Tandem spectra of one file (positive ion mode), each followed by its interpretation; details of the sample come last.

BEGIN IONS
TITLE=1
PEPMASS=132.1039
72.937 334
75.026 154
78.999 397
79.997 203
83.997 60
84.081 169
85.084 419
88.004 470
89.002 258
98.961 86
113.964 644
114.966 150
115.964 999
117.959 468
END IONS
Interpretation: Formula: undetermined. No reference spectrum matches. Eluted at 14.6 min.

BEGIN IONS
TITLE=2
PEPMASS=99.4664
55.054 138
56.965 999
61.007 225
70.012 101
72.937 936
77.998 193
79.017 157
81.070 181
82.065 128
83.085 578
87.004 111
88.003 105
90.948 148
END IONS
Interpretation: Formula: undetermined. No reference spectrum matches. Eluted at 14.5 min.

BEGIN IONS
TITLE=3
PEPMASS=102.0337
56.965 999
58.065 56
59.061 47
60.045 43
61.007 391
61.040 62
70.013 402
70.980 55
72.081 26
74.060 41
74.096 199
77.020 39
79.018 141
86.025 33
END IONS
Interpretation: Formula: undetermined. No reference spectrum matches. Eluted at 14.8 min.

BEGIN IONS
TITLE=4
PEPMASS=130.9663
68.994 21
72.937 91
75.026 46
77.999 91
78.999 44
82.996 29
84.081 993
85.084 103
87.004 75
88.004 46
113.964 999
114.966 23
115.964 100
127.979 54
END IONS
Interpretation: Reads as iron adduct ion (FeC2H5NO2+). (p = 0.96). Eluted at 15.0 min.

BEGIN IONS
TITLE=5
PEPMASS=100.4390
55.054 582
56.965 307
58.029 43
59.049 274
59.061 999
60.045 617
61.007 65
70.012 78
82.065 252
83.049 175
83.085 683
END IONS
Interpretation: Formula: undetermined. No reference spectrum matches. Eluted at 14.5 min.

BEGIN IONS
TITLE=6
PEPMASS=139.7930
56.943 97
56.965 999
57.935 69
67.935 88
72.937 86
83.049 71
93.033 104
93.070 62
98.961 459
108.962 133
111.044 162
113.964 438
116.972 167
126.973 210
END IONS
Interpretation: Formula: undetermined. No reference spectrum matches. Eluted at 14.6 min.

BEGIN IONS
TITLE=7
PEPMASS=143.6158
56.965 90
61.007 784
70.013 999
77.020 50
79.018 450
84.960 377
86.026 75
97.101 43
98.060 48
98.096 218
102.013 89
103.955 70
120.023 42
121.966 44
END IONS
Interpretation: Formula: undetermined. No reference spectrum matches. Eluted at 14.9 min.

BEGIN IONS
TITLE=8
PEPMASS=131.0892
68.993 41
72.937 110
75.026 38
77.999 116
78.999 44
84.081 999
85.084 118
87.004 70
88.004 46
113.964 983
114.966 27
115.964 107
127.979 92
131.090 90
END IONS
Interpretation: Composition C6H12NO2+; not identified further. The selected precursor is its M+1 isotope peak. Eluted at 14.9 min.

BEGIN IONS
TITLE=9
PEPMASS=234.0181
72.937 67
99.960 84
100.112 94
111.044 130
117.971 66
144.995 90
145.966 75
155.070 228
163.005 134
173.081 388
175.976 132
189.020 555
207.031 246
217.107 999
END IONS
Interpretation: Reads as iron adduct ion (FeC7H14O5+). (p = 0.84). Eluted at 14.9 min.

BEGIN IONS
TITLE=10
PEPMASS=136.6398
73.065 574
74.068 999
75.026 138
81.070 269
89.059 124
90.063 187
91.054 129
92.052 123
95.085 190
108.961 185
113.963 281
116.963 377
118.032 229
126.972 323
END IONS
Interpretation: Formula: undetermined. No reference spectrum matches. Eluted at 14.7 min.

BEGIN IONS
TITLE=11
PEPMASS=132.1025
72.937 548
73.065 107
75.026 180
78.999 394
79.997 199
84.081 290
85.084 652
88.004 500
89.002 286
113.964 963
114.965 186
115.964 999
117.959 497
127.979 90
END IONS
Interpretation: Low-mass fragments fit 84.081 C5H10N+, 73.065 C4H9O+. Formula: undetermined. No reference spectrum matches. Eluted at 14.8 min.

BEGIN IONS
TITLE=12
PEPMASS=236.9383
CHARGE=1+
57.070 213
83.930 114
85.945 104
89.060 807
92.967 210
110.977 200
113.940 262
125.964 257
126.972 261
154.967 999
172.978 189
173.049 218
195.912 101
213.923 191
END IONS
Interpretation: Likely inorganic or metal-containing ion. (p = 0.80). Eluted at 15.0 min.

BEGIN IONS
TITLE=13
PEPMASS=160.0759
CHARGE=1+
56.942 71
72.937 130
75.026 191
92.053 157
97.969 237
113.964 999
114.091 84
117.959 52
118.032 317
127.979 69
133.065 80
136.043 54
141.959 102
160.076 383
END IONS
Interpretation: Ion formula probably C10H10NO+. This spectrum alone may not be enough to confirm it. Much of the strong signal is not assigned to this ion. Eluted at 14.6 min.

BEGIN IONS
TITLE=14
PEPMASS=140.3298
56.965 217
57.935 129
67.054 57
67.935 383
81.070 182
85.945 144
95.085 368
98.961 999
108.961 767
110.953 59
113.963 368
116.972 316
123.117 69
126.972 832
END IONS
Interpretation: Formula: undetermined. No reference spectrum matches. Eluted at 14.5 min.

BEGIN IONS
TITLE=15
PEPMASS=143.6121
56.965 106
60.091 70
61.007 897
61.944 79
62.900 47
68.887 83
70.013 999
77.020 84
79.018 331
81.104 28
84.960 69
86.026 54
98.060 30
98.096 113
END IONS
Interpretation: Formula: undetermined. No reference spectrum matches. Eluted at 14.5 min.

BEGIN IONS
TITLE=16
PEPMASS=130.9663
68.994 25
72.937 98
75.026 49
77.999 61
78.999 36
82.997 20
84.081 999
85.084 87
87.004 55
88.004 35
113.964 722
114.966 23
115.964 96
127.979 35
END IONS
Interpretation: Reads as iron adduct ion (FeC2H5NO2+). (p = 0.96). Eluted at 14.7 min.

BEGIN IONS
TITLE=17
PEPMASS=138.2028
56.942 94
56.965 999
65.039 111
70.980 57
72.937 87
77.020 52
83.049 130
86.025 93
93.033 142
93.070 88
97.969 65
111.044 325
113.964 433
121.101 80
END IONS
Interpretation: Formula: undetermined. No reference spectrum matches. Eluted at 14.5 min.

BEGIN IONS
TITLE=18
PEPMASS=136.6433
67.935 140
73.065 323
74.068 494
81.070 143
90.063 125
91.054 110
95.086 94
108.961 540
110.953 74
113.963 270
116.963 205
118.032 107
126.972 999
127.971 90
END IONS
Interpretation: Formula: undetermined. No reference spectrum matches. Eluted at 14.5 min.

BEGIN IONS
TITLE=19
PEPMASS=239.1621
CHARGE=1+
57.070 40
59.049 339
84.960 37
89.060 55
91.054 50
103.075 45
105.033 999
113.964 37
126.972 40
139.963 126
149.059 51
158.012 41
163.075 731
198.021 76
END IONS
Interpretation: Ion formula probably C12H24NaO3+. This spectrum alone may not be enough to confirm it. Eluted at 15.0 min.

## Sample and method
Organisms in the study include: Aspergillaceae sp., Meruliaceae sp.
MS platform: Q Exactive Plus
Sample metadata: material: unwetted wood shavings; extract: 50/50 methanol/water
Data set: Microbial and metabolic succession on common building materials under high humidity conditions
